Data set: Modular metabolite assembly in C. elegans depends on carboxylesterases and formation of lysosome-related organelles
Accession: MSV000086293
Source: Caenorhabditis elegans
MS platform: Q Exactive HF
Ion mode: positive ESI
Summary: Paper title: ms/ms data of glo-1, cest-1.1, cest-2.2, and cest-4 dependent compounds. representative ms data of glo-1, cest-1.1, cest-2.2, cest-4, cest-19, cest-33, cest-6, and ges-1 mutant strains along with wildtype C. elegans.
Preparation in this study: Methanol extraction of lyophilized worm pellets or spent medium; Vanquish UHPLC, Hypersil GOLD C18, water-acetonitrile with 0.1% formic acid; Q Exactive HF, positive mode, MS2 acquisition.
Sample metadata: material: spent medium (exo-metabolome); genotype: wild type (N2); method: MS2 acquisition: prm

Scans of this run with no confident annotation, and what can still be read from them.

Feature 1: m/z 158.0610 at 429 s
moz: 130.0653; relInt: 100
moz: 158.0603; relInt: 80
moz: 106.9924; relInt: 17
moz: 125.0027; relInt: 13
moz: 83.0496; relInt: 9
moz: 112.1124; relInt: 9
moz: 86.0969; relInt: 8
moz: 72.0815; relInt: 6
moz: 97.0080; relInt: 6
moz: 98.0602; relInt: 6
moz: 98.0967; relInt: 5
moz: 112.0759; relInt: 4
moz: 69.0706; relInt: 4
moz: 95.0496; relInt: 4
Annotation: Precursor loses CO to 130.0653. Fragments with one fitting formula: 130.0653 C9H8N+. Possible markers: 130.0653 (indole methylene).

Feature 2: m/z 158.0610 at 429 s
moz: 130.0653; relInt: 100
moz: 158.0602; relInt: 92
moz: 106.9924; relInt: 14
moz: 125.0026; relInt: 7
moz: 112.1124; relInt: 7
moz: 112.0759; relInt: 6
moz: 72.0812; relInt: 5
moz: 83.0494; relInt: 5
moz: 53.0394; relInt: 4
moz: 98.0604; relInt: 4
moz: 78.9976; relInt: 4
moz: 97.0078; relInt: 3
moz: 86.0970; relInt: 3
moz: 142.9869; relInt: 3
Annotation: Precursor loses CO to 130.0653. Fragments with one fitting formula: 130.0653 C9H8N+. Possible markers: 130.0653 (indole methylene).

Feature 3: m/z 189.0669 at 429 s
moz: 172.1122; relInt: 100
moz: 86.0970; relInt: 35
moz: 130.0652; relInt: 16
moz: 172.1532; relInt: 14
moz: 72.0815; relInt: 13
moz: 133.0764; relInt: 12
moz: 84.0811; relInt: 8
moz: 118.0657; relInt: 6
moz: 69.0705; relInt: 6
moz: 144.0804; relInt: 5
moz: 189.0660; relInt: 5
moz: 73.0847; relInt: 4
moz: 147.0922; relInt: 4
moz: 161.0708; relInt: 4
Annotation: Fragments with one fitting formula: 133.0764 C8H9N2+, 130.0652 C9H8N+, 118.0657 C8H8N+, 69.0705 C5H9+. Possible markers: 130.0652 (indole methylene).

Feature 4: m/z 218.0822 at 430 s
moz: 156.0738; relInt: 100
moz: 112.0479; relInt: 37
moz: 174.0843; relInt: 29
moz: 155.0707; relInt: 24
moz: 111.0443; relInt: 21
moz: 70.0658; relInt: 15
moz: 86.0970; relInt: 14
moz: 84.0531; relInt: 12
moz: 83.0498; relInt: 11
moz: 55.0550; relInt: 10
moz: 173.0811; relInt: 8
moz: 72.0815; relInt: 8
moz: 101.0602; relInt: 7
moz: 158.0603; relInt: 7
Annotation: Ion formula probably C12H12NO3+. A better scan would help confirm this. Much of the strong signal is not assigned to this ion.

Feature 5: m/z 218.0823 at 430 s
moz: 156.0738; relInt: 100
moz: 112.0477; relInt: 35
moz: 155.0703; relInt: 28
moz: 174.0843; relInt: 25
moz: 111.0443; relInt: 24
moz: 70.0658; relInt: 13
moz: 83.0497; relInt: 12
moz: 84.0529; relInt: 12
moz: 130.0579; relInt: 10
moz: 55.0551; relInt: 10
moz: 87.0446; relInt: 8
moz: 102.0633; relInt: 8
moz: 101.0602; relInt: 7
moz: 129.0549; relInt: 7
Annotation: Fragments with one fitting formula: 111.0443 C6H7O2+, 83.0497 C5H7O+, 70.0658 C4H8N+.

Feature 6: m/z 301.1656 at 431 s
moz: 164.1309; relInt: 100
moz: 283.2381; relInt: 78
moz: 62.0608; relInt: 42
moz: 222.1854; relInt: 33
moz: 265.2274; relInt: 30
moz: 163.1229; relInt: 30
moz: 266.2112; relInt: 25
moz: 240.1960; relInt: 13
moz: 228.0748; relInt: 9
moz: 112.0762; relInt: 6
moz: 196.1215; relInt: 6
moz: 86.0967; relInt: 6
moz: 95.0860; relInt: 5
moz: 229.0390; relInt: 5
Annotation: Fragments with one fitting formula: 163.1229 C10H15N2+, 112.0762 C6H10NO+, 86.0967 C5H12N+, 62.0608 C2H8NO+.

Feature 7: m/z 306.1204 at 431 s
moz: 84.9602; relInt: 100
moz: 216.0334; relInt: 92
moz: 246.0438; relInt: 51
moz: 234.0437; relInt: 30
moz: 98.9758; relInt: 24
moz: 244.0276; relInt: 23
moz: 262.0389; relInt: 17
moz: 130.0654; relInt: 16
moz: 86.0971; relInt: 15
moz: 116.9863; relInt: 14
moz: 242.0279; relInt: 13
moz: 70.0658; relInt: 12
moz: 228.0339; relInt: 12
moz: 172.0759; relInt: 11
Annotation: Fragments with one fitting formula: 130.0654 C9H8N+, 86.0971 C5H12N+, 70.0658 C4H8N+. Possible markers: 130.0654 (indole methylene), 86.0971 (leucine or isoleucine immonium).

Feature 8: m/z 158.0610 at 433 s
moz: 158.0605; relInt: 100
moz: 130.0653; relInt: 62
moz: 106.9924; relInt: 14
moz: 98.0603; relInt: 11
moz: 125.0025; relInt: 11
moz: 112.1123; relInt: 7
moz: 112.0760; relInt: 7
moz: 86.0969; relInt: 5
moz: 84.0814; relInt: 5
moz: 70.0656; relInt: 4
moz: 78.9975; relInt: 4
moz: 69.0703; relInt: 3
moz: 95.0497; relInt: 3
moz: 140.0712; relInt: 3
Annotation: Fragments with one fitting formula: 130.0653 C9H8N+, 84.0814 C5H10N+. Possible markers: 130.0653 (indole methylene).

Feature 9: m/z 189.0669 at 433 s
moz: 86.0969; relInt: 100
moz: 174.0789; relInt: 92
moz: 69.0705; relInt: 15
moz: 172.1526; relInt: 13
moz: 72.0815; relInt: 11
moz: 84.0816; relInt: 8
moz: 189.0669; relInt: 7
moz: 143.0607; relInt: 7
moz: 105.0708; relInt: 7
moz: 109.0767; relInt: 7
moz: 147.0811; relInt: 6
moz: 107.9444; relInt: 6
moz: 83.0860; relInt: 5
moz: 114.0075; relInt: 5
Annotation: Fragments with one fitting formula: 143.0607 C9H7N2+, 109.0767 C6H9N2+, 105.0708 C8H9+, 69.0705 C5H9+.

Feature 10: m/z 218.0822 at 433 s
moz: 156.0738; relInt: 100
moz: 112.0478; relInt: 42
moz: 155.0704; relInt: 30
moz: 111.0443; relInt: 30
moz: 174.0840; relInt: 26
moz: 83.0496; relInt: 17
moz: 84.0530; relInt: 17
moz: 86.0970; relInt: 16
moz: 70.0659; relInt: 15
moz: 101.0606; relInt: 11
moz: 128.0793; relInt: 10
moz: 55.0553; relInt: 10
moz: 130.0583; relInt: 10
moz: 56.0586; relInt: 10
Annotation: Ion formula probably C12H12NO3+. A better scan would help confirm this. Much of the strong signal is not assigned to this ion.

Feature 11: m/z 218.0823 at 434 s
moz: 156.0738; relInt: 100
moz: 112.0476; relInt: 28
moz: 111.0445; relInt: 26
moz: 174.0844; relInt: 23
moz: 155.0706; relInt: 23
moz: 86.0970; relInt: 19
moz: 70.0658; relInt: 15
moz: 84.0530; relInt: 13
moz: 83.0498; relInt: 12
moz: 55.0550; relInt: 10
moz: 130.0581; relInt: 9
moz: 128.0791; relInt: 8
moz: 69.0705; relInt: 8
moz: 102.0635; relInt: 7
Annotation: Fragments with one fitting formula: 111.0445 C6H7O2+, 83.0498 C5H7O+, 70.0658 C4H8N+, 69.0705 C5H9+. Possible markers: 70.0658 (proline immonium).

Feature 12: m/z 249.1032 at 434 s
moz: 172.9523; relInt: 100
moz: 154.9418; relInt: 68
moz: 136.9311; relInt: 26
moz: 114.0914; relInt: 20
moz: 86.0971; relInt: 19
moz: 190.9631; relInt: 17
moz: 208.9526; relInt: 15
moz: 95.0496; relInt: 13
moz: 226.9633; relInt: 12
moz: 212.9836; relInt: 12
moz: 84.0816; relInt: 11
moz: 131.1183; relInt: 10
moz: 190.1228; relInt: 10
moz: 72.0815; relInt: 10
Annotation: Fragments with one fitting formula: 131.1183 C6H15N2O+, 114.0914 C6H12NO+, 95.0496 C6H7O+, 86.0971 C5H12N+, 84.0816 C5H10N+, 72.0815 C4H10N+. Possible markers: 86.0971 (leucine or isoleucine immonium).

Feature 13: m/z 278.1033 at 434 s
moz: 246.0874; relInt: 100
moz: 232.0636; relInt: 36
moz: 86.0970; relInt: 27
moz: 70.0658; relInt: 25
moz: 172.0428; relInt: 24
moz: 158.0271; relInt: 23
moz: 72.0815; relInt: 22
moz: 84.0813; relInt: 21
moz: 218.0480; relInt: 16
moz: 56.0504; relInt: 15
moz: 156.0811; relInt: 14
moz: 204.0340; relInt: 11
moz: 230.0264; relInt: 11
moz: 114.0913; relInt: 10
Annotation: Fragments with one fitting formula: 156.0811 C11H10N+, 114.0913 C6H12NO+, 84.0813 C5H10N+, 72.0815 C4H10N+, 70.0658 C4H8N+. Possible markers: 84.0813 (lysine or pipecolate immonium), 70.0658 (proline immonium).

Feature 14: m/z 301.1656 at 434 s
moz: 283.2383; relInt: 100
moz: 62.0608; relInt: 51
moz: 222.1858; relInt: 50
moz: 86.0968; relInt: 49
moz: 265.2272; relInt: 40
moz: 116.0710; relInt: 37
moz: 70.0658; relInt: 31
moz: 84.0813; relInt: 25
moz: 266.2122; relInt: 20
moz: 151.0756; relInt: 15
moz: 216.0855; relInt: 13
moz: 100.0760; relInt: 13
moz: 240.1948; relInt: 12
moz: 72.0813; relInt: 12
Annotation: Fragments with one fitting formula: 116.0710 C5H10NO2+, 100.0760 C5H10NO+, 86.0968 C5H12N+, 84.0813 C5H10N+, 72.0813 C4H10N+, 70.0658 C4H8N+, 62.0608 C2H8NO+. Possible markers: 86.0968 (leucine or isoleucine immonium), 84.0813 (lysine or pipecolate immonium), 70.0658 (proline immonium).

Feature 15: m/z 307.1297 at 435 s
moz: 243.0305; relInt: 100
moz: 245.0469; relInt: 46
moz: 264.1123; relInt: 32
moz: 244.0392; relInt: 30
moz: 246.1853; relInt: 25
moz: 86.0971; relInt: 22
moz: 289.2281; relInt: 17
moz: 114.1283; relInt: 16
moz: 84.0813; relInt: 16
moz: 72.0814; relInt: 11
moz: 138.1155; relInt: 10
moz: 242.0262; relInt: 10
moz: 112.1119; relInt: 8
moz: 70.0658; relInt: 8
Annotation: Fragments with one fitting formula: 112.1119 C7H14N+, 86.0971 C5H12N+, 84.0813 C5H10N+, 72.0814 C4H10N+, 70.0658 C4H8N+. Possible markers: 86.0971 (leucine or isoleucine immonium), 84.0813 (lysine or pipecolate immonium).

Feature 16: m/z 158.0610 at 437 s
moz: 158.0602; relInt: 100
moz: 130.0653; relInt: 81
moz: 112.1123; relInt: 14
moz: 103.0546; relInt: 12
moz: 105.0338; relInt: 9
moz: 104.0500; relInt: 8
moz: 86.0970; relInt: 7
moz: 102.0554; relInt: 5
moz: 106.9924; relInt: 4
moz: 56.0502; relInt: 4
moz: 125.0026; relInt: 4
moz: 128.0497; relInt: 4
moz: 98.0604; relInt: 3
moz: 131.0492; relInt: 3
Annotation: Fragments with one fitting formula: 130.0653 C9H8N+, 104.0500 C7H6N+, 103.0546 C8H7+. Possible markers: 130.0653 (indole methylene).

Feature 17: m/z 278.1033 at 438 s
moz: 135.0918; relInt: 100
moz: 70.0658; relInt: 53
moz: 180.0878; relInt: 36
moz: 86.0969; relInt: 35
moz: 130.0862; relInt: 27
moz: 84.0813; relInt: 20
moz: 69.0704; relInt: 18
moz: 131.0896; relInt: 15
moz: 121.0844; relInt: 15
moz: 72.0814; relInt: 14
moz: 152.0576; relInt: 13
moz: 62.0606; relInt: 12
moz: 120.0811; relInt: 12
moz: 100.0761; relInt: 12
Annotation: Fragments with one fitting formula: 135.0918 C8H11N2+, 120.0811 C8H10N+, 100.0761 C5H10NO+, 84.0813 C5H10N+, 72.0814 C4H10N+, 70.0658 C4H8N+, 69.0704 C5H9+, 62.0606 C2H8NO+. Possible markers: 84.0813 (lysine or pipecolate immonium), 70.0658 (proline immonium).

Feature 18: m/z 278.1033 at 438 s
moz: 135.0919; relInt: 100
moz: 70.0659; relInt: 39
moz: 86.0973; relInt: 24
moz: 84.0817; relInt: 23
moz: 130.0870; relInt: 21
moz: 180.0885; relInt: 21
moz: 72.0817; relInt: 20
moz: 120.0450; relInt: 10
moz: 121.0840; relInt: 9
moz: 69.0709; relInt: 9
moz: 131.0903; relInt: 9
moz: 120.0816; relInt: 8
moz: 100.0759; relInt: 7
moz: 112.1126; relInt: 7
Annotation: Fragments with one fitting formula: 135.0919 C8H11N2+, 130.0870 C6H12NO2+, 120.0816 C8H10N+, 100.0759 C5H10NO+, 70.0659 C4H8N+. Possible markers: 70.0659 (proline immonium).

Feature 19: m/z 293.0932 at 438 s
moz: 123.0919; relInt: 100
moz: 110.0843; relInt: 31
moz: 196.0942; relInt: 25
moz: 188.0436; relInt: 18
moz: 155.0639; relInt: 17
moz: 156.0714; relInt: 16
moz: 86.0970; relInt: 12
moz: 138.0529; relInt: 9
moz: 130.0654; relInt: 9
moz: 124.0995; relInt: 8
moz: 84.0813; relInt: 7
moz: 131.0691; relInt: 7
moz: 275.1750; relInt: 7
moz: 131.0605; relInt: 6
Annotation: Fragments with one fitting formula: 131.0605 C8H7N2+, 130.0654 C9H8N+, 123.0919 C7H11N2+, 86.0970 C5H12N+, 84.0813 C5H10N+.

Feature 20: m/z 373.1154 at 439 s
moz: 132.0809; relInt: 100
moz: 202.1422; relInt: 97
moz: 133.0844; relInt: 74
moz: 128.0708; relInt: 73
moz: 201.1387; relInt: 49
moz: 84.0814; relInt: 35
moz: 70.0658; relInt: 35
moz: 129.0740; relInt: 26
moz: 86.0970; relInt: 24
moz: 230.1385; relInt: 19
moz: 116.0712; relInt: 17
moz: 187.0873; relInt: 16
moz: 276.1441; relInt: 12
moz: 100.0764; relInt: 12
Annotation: Fragments with one fitting formula: 132.0809 C9H10N+, 128.0708 C6H10NO2+, 116.0712 C5H10NO2+, 100.0764 C5H10NO+, 86.0970 C5H12N+, 84.0814 C5H10N+, 70.0658 C4H8N+. Possible markers: 86.0970 (leucine or isoleucine immonium), 84.0814 (lysine or pipecolate immonium), 70.0658 (proline immonium).

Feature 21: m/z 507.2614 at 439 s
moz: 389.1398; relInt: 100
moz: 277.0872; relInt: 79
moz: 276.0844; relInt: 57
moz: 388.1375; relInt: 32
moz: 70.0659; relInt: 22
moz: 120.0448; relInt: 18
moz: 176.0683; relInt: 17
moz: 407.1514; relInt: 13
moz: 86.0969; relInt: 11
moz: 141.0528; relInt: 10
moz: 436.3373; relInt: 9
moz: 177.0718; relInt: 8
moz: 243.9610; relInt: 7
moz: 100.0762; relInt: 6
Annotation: Fragments with one fitting formula: 100.0762 C5H10NO+, 86.0969 C5H12N+, 70.0659 C4H8N+. Possible markers: 70.0659 (proline immonium).

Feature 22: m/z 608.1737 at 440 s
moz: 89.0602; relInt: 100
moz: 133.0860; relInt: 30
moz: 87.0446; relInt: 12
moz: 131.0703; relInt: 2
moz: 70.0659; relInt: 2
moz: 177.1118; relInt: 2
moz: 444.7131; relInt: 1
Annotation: Candidate ion formulas, none certain: C29H31NNaO12+ (90% of fragment height). The first would be C29H31NO12 as [M+Na]+. Assuming C29H31NNaO12+: assigned ions: 133.0860 C6H13O3+, 89.0602 C4H9O2+, 87.0446 C4H7O2+.

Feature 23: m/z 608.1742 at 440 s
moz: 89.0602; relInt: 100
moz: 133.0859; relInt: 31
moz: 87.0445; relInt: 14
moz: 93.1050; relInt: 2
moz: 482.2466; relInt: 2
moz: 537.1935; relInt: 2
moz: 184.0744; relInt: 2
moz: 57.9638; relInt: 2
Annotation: Fragments with one fitting formula: 133.0859 C6H13O3+, 89.0602 C4H9O2+, 87.0445 C4H7O2+. Possible markers: 133.0859 (polyethylene glycol unit), 89.0602 (polyethylene glycol unit). Candidate ion formulas, none certain: C29H31NNaO12+ (79% of fragment height).

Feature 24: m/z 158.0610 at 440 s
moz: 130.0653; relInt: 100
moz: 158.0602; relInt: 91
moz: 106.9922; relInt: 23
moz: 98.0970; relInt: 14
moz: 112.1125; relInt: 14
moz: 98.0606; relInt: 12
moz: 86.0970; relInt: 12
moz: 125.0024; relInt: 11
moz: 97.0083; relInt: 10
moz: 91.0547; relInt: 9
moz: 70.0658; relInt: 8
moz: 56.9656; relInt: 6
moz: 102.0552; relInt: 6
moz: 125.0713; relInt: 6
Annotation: Precursor loses CO to 130.0653. Fragments with one fitting formula: 130.0653 C9H8N+, 91.0547 C7H7+. Possible markers: 130.0653 (indole methylene).

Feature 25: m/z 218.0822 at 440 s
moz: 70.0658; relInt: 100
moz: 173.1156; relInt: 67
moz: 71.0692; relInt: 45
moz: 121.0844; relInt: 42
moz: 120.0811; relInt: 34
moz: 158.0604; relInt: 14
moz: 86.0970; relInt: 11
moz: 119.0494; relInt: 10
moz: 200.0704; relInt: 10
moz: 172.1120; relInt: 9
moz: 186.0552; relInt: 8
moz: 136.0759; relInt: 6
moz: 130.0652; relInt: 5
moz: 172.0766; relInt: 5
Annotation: The ion is C12H12NO3+. A better scan would help confirm this.

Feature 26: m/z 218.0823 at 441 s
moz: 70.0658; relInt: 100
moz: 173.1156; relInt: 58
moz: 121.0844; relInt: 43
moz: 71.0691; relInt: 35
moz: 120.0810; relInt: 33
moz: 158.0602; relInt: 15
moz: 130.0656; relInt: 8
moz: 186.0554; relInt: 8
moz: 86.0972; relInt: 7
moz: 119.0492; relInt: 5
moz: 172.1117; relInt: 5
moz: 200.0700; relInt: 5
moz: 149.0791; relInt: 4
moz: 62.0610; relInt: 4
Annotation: Fragments with one fitting formula: 130.0656 C9H8N+, 120.0810 C8H10N+, 70.0658 C4H8N+. Possible markers: 120.0810 (phenylalanine immonium), 70.0658 (proline immonium).

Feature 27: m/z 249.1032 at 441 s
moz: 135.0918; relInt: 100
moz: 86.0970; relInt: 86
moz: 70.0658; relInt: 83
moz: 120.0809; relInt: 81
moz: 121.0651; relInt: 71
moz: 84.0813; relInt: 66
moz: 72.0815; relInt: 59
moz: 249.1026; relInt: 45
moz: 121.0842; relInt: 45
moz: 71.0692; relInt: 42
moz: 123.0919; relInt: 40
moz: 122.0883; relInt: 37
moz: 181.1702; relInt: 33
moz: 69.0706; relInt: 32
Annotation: Fragments with one fitting formula: 123.0919 C7H11N2+, 121.0651 C8H9O+, 86.0970 C5H12N+, 84.0813 C5H10N+, 72.0815 C4H10N+, 70.0658 C4H8N+, 69.0706 C5H9+. Possible markers: 86.0970 (leucine or isoleucine immonium), 84.0813 (lysine or pipecolate immonium), 70.0658 (proline immonium).

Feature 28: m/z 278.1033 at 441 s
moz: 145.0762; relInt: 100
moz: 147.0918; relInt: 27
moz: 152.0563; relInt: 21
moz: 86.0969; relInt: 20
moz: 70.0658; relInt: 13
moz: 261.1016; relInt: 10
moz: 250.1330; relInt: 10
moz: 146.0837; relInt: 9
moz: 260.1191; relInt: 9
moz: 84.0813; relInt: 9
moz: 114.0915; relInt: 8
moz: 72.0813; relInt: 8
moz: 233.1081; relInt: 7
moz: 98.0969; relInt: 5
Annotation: Fragments with one fitting formula: 147.0918 C9H11N2+, 145.0762 C9H9N2+, 114.0915 C6H12NO+, 98.0969 C6H12N+, 84.0813 C5H10N+, 72.0813 C4H10N+, 70.0658 C4H8N+. Candidate ion formulas, none certain: C15H12N5O+ (67% of fragment height).

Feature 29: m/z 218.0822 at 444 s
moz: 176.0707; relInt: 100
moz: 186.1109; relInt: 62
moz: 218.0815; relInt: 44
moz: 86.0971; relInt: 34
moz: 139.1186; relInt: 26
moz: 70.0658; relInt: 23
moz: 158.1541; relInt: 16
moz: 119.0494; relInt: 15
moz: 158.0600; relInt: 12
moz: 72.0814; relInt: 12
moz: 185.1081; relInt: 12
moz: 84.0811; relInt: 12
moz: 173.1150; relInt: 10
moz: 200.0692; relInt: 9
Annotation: Ion formula probably C12H12NO3+.
